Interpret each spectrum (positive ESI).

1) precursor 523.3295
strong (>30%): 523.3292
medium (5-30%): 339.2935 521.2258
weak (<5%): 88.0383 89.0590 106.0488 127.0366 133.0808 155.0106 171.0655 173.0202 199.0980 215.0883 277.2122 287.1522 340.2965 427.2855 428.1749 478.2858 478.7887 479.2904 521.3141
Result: By mass alone: 106.0488 C3H8NO3+, 89.0590 C4H9O2+. Eluted at 6.5 min.

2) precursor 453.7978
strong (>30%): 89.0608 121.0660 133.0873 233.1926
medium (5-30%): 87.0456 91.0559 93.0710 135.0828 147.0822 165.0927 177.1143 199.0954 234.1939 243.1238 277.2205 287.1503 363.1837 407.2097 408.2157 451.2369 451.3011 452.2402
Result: By mass alone: 89.0608 C4H9O2+. Often a marker: 89.0608 (polyethylene glycol unit); isomers are possible. Eluted at 6.5 min.

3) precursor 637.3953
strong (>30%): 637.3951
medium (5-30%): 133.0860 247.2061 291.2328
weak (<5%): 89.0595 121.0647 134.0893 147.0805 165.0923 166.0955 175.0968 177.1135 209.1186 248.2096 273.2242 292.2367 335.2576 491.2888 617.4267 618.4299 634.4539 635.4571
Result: Ion formula probably C33H58NaO10+. The call may need more than this one scan. Eluted at 6.9 min.
Peak formulas, by exact mass: 89.0595: C4H9O2+; 121.0647: C8H9O+; 133.0860: C6H13O3+; 147.0805: C10H11O+; 175.0968: C8H15O4+; 247.2061: C17H27O+; 291.2328: C19H31O2+; 637.3951: precursor

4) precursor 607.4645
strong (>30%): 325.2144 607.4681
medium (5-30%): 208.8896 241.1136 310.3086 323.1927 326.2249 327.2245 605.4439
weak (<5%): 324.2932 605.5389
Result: The ion is C38H64NaO4+. This scan alone may not settle the call. Eluted at 10.5 min.

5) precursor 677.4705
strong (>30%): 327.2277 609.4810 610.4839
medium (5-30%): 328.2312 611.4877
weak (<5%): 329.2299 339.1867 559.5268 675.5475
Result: Ranked ion formulas (unconfirmed): C36H70O9P+ 0.08. Eluted at 11.4 min.

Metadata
Sample origin: Homo sapiens
Mass spectrometer: maXis
Preparation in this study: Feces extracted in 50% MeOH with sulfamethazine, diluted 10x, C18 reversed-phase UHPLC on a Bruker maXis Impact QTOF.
Method: C18 RP-UHPLC, Bruker maXis Impact
Material: feces
Clinical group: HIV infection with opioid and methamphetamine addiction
Treatment: with buffer
Extract: 50% methanol
Data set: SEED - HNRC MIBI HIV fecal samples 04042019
